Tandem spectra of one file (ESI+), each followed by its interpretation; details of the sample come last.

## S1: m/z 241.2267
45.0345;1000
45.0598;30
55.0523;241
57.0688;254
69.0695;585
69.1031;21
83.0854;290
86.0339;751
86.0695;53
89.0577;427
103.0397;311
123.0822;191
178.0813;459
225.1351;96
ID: Ion formula probably C14H29N2O+. Some main peaks are unassigned, so the spectrum may be mixed. RT = 8338 s

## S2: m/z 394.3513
45.0329;644 "C2H5O+"
71.0853;191 "C5H11+"
89.0590;1000
107.0670;131
127.0763;89 "C7H11O2+"
128.1051;193
133.0679;166
133.0842;532
151.0962;171 "C6H15O4+"
157.0868;180 "C8H13O3+"
163.1480;311 "C12H19+"
195.1198;493
350.3008;131
376.2108;87
ID: Ion formula probably C21H48NO5+. The call may need more than this one scan. RT = 8348 s

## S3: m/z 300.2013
45.0340;777 "C2H5O+"
67.0562;118
89.0600;1000 "C4H9O2+ (*CCOCCO)"
109.1013;109 "C8H13+"
123.0798;56 "C8H11O+"
124.0852;58
133.0848;246 "C6H13O3+ (*CCOCCOCCO)"
161.0939;40
204.9241;46
210.1505;63
210.1818;59
212.2339;73
239.9121;41
282.2534;49
ID: [M+NH4]+ of C12H26O7, probably Hexaethylene glycol, OCCOCCOCCOCCOCCOCCO. RT = 8344 s.
Possible structures for C12H26O7 [M+NH4]+ (probability): Hexaethylene glycol, OCCOCCOCCOCCOCCOCCO: 88%; something else: 12%

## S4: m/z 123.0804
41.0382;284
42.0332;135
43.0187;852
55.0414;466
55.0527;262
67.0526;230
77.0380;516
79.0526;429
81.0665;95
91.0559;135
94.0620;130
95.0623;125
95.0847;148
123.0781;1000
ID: Mass differences fit CO to 95.0847, C2H6O to 77.0380. Low-mass fragments fit 77.0380 C6H5+, 43.0187 C2H3O+, 41.0382 C3H5+. RT = 8352 s

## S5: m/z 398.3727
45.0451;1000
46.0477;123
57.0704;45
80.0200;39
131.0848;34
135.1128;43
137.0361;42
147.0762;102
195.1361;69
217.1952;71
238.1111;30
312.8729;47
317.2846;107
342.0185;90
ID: Ranked ion formulas (unconfirmed): C23H48N3O2+ (score 0.37, explains 53%). RT = 8351 s

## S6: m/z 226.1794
57.0707;1000 "C4H9+"
67.0554;728 "C5H7+"
73.0393;425
81.0690;417 "C6H9+"
83.0845;588 "C6H11+"
97.1002;455 "C7H13+"
107.0842;776 "C8H11+"
121.0997;487
126.0907;537 "C7H12NO+"
128.1427;536 "C8H18N+"
131.0848;896 "C10H11+"
166.0838;413
180.1724;396
181.0686;986
ID: Ion formula probably C13H24NO2+. RT = 8340 s

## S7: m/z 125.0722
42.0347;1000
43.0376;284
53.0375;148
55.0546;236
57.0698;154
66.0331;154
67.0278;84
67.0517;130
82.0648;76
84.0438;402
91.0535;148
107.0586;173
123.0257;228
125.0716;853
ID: Low-mass fragments fit 82.0648 C5H8N+, 57.0698 C4H9+, 55.0546 C4H7+, 42.0347 C2H4N+. RT = 8355 s

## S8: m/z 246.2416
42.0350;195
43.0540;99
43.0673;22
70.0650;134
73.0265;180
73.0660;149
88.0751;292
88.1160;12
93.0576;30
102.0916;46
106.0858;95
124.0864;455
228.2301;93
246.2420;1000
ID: The ion is C14H32NO2+. RT = 8345 s

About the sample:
Organism: Homo sapiens
Acquired on: 6545 Q-TOF LC/MS
Project: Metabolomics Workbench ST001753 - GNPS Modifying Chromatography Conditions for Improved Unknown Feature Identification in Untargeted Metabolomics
